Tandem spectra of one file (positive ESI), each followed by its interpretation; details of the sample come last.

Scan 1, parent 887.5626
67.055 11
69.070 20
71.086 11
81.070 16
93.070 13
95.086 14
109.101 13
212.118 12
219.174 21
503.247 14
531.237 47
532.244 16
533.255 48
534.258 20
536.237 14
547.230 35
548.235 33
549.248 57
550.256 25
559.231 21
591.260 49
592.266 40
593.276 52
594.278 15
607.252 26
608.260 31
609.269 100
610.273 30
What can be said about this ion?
Low-mass fragments fit 109.101 C8H13+, 95.086 C7H11+, 93.070 C7H9+, 81.070 C6H9+, 71.086 C5H11+, 67.055 C5H7+. Formula: undetermined. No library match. Elutes at 3786 s.

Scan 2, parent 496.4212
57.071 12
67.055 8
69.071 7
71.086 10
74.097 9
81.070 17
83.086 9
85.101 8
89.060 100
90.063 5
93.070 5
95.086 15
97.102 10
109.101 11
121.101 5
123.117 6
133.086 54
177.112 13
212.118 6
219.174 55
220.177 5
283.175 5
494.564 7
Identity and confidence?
Low-mass fragments fit 133.086 C6H13O3+, 123.117 C9H15+, 121.101 C9H13+, 109.101 C8H13+, 97.102 C7H13+, 95.086 C7H11+, 89.060 C4H9O2+, 85.101 C6H13+, 83.086 C6H11+, 81.070 C6H9+, 74.097 C4H12N+, 67.055 C5H7+. Often a marker: 133.086 (polyethylene glycol unit), 89.060 (polyethylene glycol unit); isomers are possible. Formula: undetermined. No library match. Elutes at 3786 s.

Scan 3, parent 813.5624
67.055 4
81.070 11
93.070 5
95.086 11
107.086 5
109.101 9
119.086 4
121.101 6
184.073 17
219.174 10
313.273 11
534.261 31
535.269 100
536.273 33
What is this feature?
Low-mass fragments fit 121.101 C9H13+, 109.101 C8H13+, 107.086 C8H11+, 95.086 C7H11+, 93.070 C7H9+, 81.070 C6H9+. Formula: undetermined. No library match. Elutes at 3786 s.

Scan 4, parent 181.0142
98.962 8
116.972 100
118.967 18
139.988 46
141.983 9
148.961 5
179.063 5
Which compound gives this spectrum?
Likely inorganic or metal-containing ion. Elutes at 3787 s.

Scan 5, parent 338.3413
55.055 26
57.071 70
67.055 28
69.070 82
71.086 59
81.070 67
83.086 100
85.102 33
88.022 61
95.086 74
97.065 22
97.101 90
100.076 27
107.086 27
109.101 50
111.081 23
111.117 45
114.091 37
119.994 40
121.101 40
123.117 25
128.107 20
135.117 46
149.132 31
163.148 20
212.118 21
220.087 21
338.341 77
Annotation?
Likely formula C22H43NO ([M+H]+, ion C22H44NO+). Elutes at 3787 s.
Peak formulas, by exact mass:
  55.055 = C4H7+
  57.071 = C4H9+
  67.055 = C5H7+
  69.070 = C5H9+
  71.086 = C5H11+
  81.070 = C6H9+
  83.086 = C6H11+
  85.102 = C6H13+
  95.086 = C7H11+
  97.065 = C6H9O+
  97.101 = C7H13+
  100.076 = C5H10NO+
  107.086 = C8H11+
  109.101 = C8H13+
  111.081 = C7H11O+
  111.117 = C8H15+
  114.091 = C6H12NO+
  121.101 = C9H13+
  123.117 = C9H15+
  128.107 = C7H14NO+
  135.117 = C10H15+
  149.132 = C11H17+
  163.148 = C12H19+
  338.341 = C22H44NO+ precursor

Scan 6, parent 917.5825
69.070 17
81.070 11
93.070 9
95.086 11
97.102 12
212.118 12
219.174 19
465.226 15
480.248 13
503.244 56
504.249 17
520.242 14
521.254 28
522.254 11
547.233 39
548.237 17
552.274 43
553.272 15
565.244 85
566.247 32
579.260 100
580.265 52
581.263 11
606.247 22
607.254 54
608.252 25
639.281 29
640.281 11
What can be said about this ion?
Low-mass fragments fit 97.102 C7H13+, 95.086 C7H11+, 93.070 C7H9+, 81.070 C6H9+. Formula: undetermined. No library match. Elutes at 3787 s.

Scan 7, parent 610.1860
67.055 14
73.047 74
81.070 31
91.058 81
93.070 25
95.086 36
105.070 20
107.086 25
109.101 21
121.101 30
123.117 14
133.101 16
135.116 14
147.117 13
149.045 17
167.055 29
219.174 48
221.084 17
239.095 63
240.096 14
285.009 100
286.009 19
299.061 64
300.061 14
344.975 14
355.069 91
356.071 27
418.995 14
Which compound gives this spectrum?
Low-mass fragments fit 149.045 C5H9O5+, 147.117 C11H15+, 133.101 C10H13+, 123.117 C9H15+, 121.101 C9H13+, 109.101 C8H13+, 107.086 C8H11+, 105.070 C8H9+, 95.086 C7H11+, 93.070 C7H9+, 81.070 C6H9+. Formula: undetermined. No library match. Elutes at 3787 s.

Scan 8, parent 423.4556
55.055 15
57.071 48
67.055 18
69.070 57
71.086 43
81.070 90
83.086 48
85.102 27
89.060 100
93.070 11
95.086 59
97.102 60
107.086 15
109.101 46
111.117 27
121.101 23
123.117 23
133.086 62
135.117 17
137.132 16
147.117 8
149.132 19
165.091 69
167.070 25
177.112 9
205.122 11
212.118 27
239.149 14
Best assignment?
Likely formula C29H58O ([M+H]+, ion C29H59O+). Elutes at 3788 s.
Peak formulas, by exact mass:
  55.055 = C4H7+
  57.071 = C4H9+
  67.055 = C5H7+
  69.070 = C5H9+
  71.086 = C5H11+
  81.070 = C6H9+
  83.086 = C6H11+
  85.102 = C6H13+
  95.086 = C7H11+
  97.102 = C7H13+
  109.101 = C8H13+
  111.117 = C8H15+
  123.117 = C9H15+
  137.132 = C10H17+

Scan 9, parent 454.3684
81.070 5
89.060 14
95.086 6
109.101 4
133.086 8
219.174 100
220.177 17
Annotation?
Best ion formula, uncertain: C30H48NO2+. Elutes at 3788 s.
Peak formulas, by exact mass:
  81.070 = C6H9+
  95.086 = C7H11+
  109.101 = C8H13+
  219.174 = C15H23O+

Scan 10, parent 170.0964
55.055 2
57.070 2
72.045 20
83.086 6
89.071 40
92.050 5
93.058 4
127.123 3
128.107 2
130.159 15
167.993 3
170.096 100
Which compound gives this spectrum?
Composition C12H12N+; not identified further. Elutes at 3789 s.

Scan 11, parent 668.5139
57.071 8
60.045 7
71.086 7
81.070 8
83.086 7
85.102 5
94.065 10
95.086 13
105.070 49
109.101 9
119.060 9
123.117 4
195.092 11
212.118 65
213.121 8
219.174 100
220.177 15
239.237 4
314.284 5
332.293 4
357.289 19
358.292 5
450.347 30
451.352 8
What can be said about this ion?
Low-mass fragments fit 119.060 C7H7N2+, 109.101 C8H13+, 105.070 C8H9+, 95.086 C7H11+, 94.065 C6H8N+, 83.086 C6H11+, 81.070 C6H9+, 71.086 C5H11+. Formula: undetermined. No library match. Elutes at 3789 s.

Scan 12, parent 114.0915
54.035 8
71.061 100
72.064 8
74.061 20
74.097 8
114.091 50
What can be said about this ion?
Likely formula C6H11NO ([M+H]+, ion C6H12NO+). Some main peaks are unassigned, so the spectrum may be mixed. Elutes at 3789 s.

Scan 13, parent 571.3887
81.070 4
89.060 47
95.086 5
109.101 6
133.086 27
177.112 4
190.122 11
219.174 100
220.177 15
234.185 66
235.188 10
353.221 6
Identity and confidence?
Low-mass fragments fit 133.086 C6H13O3+, 109.101 C8H13+, 95.086 C7H11+, 89.060 C4H9O2+. Often a marker: 133.086 (polyethylene glycol unit), 89.060 (polyethylene glycol unit); isomers are possible. Formula: undetermined. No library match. Elutes at 3789 s.

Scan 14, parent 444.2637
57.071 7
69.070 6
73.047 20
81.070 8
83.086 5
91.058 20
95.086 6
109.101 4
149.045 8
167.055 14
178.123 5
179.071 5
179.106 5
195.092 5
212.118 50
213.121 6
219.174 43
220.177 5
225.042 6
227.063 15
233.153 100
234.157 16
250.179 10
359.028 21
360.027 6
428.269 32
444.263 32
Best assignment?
Low-mass fragments fit 149.045 C5H9O5+, 95.086 C7H11+, 81.070 C6H9+. Formula: undetermined. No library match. Elutes at 3789 s.

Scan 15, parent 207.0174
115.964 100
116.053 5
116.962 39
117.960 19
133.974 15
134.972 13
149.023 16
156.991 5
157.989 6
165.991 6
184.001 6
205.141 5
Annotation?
Likely inorganic or metal-containing ion. Elutes at 3790 s.

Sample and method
Source: Nelumbo nucifera
MS platform: Q Exactive
Study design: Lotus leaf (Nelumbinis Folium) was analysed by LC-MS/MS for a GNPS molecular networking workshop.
Method: Q Exactive
Material: leaf
Study: Workshop molecular network
Keywords: Lotus leaf (Nelumbinis Folium), GNPS
MassIVE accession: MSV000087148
